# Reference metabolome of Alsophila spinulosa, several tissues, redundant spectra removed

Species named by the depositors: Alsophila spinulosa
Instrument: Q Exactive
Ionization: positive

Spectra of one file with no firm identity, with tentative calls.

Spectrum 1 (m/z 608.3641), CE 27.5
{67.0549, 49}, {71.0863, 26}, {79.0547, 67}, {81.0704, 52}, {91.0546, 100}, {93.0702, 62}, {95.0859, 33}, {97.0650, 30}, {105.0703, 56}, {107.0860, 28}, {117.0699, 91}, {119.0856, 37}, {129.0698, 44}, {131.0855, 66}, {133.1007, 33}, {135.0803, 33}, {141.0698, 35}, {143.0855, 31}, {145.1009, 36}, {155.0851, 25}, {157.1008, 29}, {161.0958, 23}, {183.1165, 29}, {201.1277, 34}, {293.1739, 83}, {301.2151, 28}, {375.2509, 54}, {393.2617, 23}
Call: Small ions: 161.0958 C11H13O+, 157.1008 C12H13+, 155.0851 C12H11+, 145.1009 C11H13+, 143.0855 C11H11+, 141.0698 C11H9+, 135.0803 C9H11O+, 131.0855 C10H11+, 129.0698 C10H9+, 119.0856 C9H11+, 117.0699 C9H9+, 107.0860 C8H11+, 105.0703 C8H9+, 97.0650 C6H9O+, 95.0859 C7H11+, 93.0702 C7H9+, 91.0546 C7H7+, 81.0704 C6H9+, 79.0547 C6H7+. Commonly read as 91.0546 (benzyl or tropylium), though other structures fit.

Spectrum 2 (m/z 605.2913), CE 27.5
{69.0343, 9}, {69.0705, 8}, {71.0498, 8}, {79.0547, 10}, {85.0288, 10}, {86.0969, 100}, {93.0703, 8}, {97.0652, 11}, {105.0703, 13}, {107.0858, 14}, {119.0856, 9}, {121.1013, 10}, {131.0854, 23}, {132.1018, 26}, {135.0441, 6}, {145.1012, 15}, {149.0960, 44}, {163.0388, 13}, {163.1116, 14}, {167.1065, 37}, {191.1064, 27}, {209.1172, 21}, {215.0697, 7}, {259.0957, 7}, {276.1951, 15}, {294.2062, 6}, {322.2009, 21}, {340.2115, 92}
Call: Small ions: 163.1116 C11H15O+, 149.0960 C10H13O+, 145.1012 C11H13+, 132.1018 C6H14NO2+, 131.0854 C10H11+, 121.1013 C9H13+, 119.0856 C9H11+, 107.0858 C8H11+, 105.0703 C8H9+, 97.0652 C6H9O+, 93.0703 C7H9+, 86.0969 C5H12N+, 85.0288 C4H5O2+, 79.0547 C6H7+. Commonly read as 86.0969 (leucine or isoleucine immonium), though other structures fit. Ranked ion formulas (unconfirmed): C27H45N2O13+, score 0.31.

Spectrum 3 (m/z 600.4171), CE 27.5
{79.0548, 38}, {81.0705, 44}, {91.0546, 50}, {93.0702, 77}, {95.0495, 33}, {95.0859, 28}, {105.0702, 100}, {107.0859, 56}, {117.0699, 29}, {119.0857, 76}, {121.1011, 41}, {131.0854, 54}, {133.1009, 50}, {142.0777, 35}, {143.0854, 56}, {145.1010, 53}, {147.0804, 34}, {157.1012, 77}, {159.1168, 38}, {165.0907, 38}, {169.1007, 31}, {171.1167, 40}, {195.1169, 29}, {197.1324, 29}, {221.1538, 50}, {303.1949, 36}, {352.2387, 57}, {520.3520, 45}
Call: Small ions: 171.1167 C13H15+, 169.1007 C13H13+, 159.1168 C12H15+, 157.1012 C12H13+, 145.1010 C11H13+, 143.0854 C11H11+, 133.1009 C10H13+, 131.0854 C10H11+, 121.1011 C9H13+, 119.0857 C9H11+, 117.0699 C9H9+, 107.0859 C8H11+, 105.0702 C8H9+, 95.0859 C7H11+, 95.0495 C6H7O+, 93.0702 C7H9+, 91.0546 C7H7+, 79.0548 C6H7+. Commonly read as 91.0546 (benzyl or tropylium), though other structures fit.

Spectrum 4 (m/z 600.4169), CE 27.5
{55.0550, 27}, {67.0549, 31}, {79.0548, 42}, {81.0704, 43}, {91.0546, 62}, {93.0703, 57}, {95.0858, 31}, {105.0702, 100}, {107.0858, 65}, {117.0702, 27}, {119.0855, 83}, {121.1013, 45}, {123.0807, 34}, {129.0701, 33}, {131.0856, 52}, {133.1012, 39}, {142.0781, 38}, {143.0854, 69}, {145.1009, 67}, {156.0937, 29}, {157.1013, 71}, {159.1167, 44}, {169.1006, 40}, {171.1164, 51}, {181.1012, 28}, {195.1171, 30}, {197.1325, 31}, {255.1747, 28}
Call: Small ions: 171.1164 C13H15+, 159.1167 C12H15+, 157.1013 C12H13+, 145.1009 C11H13+, 143.0854 C11H11+, 133.1012 C10H13+, 131.0856 C10H11+, 129.0701 C10H9+, 123.0807 C8H11O+, 121.1013 C9H13+, 119.0855 C9H11+, 117.0702 C9H9+, 107.0858 C8H11+, 105.0702 C8H9+, 95.0858 C7H11+, 93.0703 C7H9+, 91.0546 C7H7+, 81.0704 C6H9+, 79.0548 C6H7+. Commonly read as 91.0546 (benzyl or tropylium), though other structures fit.

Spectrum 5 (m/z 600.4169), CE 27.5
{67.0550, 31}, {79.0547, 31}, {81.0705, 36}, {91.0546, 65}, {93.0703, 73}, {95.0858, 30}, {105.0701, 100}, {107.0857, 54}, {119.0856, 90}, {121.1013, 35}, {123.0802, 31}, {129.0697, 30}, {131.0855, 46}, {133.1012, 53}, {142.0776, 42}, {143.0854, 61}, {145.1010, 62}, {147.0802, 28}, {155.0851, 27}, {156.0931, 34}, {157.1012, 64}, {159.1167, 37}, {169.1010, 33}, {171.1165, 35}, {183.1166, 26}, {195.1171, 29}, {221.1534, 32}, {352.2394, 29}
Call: Small ions: 171.1165 C13H15+, 169.1010 C13H13+, 159.1167 C12H15+, 157.1012 C12H13+, 155.0851 C12H11+, 147.0802 C10H11O+, 145.1010 C11H13+, 143.0854 C11H11+, 133.1012 C10H13+, 131.0855 C10H11+, 129.0697 C10H9+, 123.0802 C8H11O+, 121.1013 C9H13+, 119.0856 C9H11+, 107.0857 C8H11+, 105.0701 C8H9+, 95.0858 C7H11+, 93.0703 C7H9+, 91.0546 C7H7+, 81.0705 C6H9+, 79.0547 C6H7+. Commonly read as 91.0546 (benzyl or tropylium), though other structures fit. Ranked ion formulas (unconfirmed): C36H59NO4P+, score 0.11.

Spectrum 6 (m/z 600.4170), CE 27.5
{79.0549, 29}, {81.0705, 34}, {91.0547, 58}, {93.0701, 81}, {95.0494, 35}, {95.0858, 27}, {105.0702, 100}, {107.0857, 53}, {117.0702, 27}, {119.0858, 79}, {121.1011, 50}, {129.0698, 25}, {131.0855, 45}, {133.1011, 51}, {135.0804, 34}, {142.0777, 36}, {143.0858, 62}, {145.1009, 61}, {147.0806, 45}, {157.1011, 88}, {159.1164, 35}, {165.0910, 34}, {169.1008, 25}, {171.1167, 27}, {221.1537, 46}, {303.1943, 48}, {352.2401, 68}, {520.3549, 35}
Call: Small ions: 171.1167 C13H15+, 169.1008 C13H13+, 159.1164 C12H15+, 157.1011 C12H13+, 145.1009 C11H13+, 143.0858 C11H11+, 135.0804 C9H11O+, 133.1011 C10H13+, 131.0855 C10H11+, 129.0698 C10H9+, 121.1011 C9H13+, 119.0858 C9H11+, 117.0702 C9H9+, 107.0857 C8H11+, 105.0702 C8H9+, 95.0858 C7H11+, 95.0494 C6H7O+, 93.0701 C7H9+, 91.0547 C7H7+, 81.0705 C6H9+. Commonly read as 91.0547 (benzyl or tropylium), though other structures fit.

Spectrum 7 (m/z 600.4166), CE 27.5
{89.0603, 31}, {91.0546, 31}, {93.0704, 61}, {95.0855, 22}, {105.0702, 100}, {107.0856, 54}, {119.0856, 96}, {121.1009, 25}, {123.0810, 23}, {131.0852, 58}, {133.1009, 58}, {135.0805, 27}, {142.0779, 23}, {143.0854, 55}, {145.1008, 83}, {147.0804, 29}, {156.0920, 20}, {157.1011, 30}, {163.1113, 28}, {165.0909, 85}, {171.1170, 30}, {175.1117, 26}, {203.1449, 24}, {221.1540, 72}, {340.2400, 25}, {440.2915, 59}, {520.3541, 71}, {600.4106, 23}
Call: Small ions: 171.1170 C13H15+, 157.1011 C12H13+, 145.1008 C11H13+, 143.0854 C11H11+, 135.0805 C9H11O+, 133.1009 C10H13+, 131.0852 C10H11+, 123.0810 C8H11O+, 121.1009 C9H13+, 119.0856 C9H11+, 107.0856 C8H11+, 105.0702 C8H9+, 95.0855 C7H11+, 93.0704 C7H9+, 91.0546 C7H7+, 89.0603 C4H9O2+. Commonly read as 91.0546 (benzyl or tropylium), 89.0603 (polyethylene glycol unit), though other structures fit. Ranked ion formulas (unconfirmed): C36H59NO4P+, score 0.10.

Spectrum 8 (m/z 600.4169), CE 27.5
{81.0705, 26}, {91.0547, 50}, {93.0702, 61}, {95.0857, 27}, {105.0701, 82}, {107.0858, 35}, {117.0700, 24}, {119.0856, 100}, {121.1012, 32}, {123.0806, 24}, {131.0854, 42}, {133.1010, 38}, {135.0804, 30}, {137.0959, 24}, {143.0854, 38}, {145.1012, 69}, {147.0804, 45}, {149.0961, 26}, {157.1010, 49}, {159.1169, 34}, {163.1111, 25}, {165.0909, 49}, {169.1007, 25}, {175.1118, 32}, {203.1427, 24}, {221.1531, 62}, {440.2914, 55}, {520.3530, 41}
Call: Small ions: 169.1007 C13H13+, 159.1169 C12H15+, 157.1010 C12H13+, 149.0961 C10H13O+, 145.1012 C11H13+, 143.0854 C11H11+, 137.0959 C9H13O+, 135.0804 C9H11O+, 133.1010 C10H13+, 131.0854 C10H11+, 123.0806 C8H11O+, 121.1012 C9H13+, 119.0856 C9H11+, 117.0700 C9H9+, 107.0858 C8H11+, 105.0701 C8H9+, 95.0857 C7H11+, 93.0702 C7H9+, 91.0547 C7H7+, 81.0705 C6H9+. Commonly read as 91.0547 (benzyl or tropylium), though other structures fit.

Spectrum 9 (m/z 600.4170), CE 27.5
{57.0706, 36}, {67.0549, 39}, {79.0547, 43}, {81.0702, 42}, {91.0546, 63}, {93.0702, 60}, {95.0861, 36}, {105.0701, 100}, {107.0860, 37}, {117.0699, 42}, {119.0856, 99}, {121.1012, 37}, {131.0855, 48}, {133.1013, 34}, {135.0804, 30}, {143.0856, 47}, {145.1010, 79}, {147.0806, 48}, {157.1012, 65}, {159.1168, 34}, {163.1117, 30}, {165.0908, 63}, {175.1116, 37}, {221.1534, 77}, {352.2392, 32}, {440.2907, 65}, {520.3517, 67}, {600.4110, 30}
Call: Small ions: 163.1117 C11H15O+, 159.1168 C12H15+, 157.1012 C12H13+, 145.1010 C11H13+, 143.0856 C11H11+, 135.0804 C9H11O+, 133.1013 C10H13+, 131.0855 C10H11+, 121.1012 C9H13+, 119.0856 C9H11+, 117.0699 C9H9+, 107.0860 C8H11+, 105.0701 C8H9+, 95.0861 C7H11+, 93.0702 C7H9+, 91.0546 C7H7+, 81.0702 C6H9+, 79.0547 C6H7+. Commonly read as 91.0546 (benzyl or tropylium), though other structures fit.

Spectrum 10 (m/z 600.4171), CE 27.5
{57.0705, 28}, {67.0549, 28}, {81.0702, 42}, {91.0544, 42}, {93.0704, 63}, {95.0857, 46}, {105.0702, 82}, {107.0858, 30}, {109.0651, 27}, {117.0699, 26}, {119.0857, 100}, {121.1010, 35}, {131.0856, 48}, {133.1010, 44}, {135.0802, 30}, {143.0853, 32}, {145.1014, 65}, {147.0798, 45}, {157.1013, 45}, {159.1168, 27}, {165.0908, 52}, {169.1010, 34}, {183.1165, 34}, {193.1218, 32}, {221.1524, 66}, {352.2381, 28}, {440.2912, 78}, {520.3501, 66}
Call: Small ions: 169.1010 C13H13+, 159.1168 C12H15+, 157.1013 C12H13+, 145.1014 C11H13+, 143.0853 C11H11+, 135.0802 C9H11O+, 133.1010 C10H13+, 131.0856 C10H11+, 121.1010 C9H13+, 119.0857 C9H11+, 117.0699 C9H9+, 109.0651 C7H9O+, 107.0858 C8H11+, 105.0702 C8H9+, 95.0857 C7H11+, 93.0704 C7H9+, 91.0544 C7H7+, 81.0702 C6H9+. Commonly read as 91.0544 (benzyl or tropylium), though other structures fit.

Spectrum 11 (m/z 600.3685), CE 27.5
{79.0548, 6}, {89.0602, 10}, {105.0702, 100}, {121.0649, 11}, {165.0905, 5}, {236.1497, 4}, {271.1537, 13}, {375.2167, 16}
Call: Ranked ion formulas (unconfirmed): C38H50NO5+, score 0.73. If C38H50NO5+: peaks explained: 375.2167 C22H31O5+, 271.1537 C14H23O5+, 236.1497 C10H22NO5+, 165.0905 C10H13O2+, 121.0649 C8H9O+, 105.0702 C8H9+, 79.0548 C6H7+.

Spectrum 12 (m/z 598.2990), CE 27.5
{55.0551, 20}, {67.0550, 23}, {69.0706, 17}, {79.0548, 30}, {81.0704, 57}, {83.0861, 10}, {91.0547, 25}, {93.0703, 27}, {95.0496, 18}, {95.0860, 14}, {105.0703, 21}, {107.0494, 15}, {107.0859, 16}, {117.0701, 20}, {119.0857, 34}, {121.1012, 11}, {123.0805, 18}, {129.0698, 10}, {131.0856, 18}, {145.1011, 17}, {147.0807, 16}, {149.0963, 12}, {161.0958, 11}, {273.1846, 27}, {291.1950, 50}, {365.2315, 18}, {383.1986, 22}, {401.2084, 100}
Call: Small ions: 161.0958 C11H13O+, 149.0963 C10H13O+, 145.1011 C11H13+, 131.0856 C10H11+, 129.0698 C10H9+, 123.0805 C8H11O+, 121.1012 C9H13+, 119.0857 C9H11+, 117.0701 C9H9+, 107.0859 C8H11+, 107.0494 C7H7O+, 105.0703 C8H9+, 95.0860 C7H11+, 95.0496 C6H7O+, 93.0703 C7H9+, 91.0547 C7H7+, 83.0861 C6H11+, 81.0704 C6H9+, 79.0548 C6H7+. Commonly read as 91.0547 (benzyl or tropylium), though other structures fit. Ranked ion formulas (unconfirmed): C31H45NNaO9+, score 0.09.

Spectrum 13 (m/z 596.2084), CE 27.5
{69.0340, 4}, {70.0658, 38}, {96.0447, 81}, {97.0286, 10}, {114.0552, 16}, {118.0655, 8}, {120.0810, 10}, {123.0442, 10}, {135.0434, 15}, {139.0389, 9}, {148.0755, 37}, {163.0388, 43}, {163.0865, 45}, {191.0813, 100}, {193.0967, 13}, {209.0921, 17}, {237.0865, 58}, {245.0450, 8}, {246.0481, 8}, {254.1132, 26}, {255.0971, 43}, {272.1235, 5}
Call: Small ions: 139.0389 C7H7O3+, 123.0442 C7H7O2+, 120.0810 C8H10N+, 118.0655 C8H8N+, 114.0552 C5H8NO2+, 97.0286 C5H5O2+, 96.0447 C5H6NO+.

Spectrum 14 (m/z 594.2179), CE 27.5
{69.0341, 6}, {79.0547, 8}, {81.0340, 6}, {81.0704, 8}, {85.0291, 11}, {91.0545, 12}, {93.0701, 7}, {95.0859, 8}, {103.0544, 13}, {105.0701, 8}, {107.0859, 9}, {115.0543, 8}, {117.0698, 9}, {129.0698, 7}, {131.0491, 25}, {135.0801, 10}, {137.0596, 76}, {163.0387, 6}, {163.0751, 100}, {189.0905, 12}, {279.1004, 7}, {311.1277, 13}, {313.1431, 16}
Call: Tentative composition C28H36NO13+.
Fragment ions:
313.1431 C19H21O4+
311.1277 C19H19O4+
189.0905 C12H13O2+
163.0751 C10H11O2+
163.0387 C9H7O3+
137.0596 C8H9O2+
135.0801 C9H11O+
131.0491 C9H7O+
129.0698 C10H9+
117.0698 C9H9+
115.0543 C9H7+
107.0859 C8H11+
105.0701 C8H9+
103.0544 C8H7+
95.0859 C7H11+
93.0701 C7H9+
91.0545 C7H7+
85.0291 C4H5O2+
81.0704 C6H9+
81.0340 C5H5O+
79.0547 C6H7+
69.0341 C4H5O+

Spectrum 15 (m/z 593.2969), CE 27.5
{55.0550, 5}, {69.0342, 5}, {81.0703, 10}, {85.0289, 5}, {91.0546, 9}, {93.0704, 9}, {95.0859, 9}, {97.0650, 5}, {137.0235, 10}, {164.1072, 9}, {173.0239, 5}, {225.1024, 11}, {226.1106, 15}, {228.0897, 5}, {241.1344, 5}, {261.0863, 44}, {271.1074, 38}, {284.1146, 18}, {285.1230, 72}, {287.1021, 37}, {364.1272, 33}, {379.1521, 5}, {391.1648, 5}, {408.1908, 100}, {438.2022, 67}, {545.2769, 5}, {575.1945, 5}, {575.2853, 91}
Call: Small ions: 164.1072 C10H14NO+, 95.0859 C7H11+, 93.0704 C7H9+, 91.0546 C7H7+, 81.0703 C6H9+. Ranked ion formulas (unconfirmed): C32H41N4O7+, score 0.41.

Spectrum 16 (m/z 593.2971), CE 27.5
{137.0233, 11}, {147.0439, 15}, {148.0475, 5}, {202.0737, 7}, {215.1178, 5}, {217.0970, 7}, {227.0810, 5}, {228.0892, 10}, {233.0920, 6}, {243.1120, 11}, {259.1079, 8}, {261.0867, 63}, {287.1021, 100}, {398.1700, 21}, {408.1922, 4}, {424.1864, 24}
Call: Tentative composition C32H41N4O7+.
Fragment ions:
424.1864 C23H26N3O5+
408.1922 C23H26N3O4+
398.1700 C21H24N3O5+
287.1021 C15H15N2O4+
261.0867 C13H13N2O4+
259.1079 C14H15N2O3+
243.1120 C14H15N2O2+
233.0920 C12H13N2O3+
228.0892 C13H12N2O2+•
227.0810 C13H11N2O2+
217.0970 C12H13N2O2+
215.1178 C13H15N2O+
147.0439 C9H7O2+
137.0233 C7H5O3+

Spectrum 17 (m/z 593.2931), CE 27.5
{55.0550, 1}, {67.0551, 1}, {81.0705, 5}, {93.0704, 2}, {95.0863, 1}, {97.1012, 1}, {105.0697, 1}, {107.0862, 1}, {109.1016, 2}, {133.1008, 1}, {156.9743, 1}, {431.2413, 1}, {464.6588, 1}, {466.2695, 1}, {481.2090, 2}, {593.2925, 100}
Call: Tentative composition C29H46NaO11+.
Structure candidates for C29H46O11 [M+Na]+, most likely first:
C=C1C(OC2OC(CO)C(O)C(O)C2O)CC2C(C)(C)C(O)CCC2(C)C1CCC(C)=CCOC(=O)CC(=O)O, p=11%
other, p=89%
Fragment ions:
593.2925 C29H46NaO11+ precursor
431.2413 C23H36NaO6+
156.9743 C3H2NaO6+
133.1008 C10H13+
109.1016 C8H13+
107.0862 C8H11+
105.0697 C8H9+
97.1012 C7H13+
95.0863 C7H11+
93.0704 C7H9+
81.0705 C6H9+
67.0551 C5H7+
55.0550 C4H7+

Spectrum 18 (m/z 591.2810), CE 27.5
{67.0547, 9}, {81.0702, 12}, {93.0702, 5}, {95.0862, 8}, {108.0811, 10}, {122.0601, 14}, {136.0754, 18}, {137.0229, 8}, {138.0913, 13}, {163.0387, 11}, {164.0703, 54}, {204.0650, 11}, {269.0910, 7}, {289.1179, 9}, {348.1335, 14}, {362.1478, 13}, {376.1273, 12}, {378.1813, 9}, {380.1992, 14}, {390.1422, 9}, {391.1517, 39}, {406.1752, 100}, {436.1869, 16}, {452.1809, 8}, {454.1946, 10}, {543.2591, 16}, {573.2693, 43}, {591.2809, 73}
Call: Small ions: 138.0913 C8H12NO+, 137.0229 C7H5O3+, 136.0754 C8H10NO+, 122.0601 C7H8NO+, 108.0811 C7H10N+, 81.0702 C6H9+, 67.0547 C5H7+. Commonly read as 136.0754 (tyrosine immonium), though other structures fit. Ranked ion formulas (unconfirmed): C32H39N4O7+, score 0.36; C29H45ClN2NaO7+, score 0.10.

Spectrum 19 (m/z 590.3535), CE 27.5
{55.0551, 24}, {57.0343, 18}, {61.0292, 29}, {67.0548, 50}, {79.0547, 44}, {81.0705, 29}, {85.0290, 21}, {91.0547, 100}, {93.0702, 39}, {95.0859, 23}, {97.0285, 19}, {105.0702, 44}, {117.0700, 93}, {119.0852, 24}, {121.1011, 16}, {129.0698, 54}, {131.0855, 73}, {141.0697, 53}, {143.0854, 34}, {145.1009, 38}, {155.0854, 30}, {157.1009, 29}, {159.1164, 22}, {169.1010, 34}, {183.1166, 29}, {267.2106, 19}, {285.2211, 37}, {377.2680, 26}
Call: Tentative composition C29H52NO11+.
Fragment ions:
377.2680 C23H37O4+
285.2211 C20H29O+
267.2106 C20H27+
183.1166 C14H15+
169.1010 C13H13+
159.1164 C12H15+
157.1009 C12H13+
155.0854 C12H11+
145.1009 C11H13+
143.0854 C11H11+
141.0697 C11H9+
131.0855 C10H11+
129.0698 C10H9+
121.1011 C9H13+
119.0852 C9H11+
117.0700 C9H9+
105.0702 C8H9+
97.0285 C5H5O2+
95.0859 C7H11+
93.0702 C7H9+
91.0547 C7H7+
85.0290 C4H5O2+
81.0705 C6H9+
79.0547 C6H7+
67.0548 C5H7+
61.0292 C2H5O2+
57.0343 C3H5O+
55.0551 C4H7+
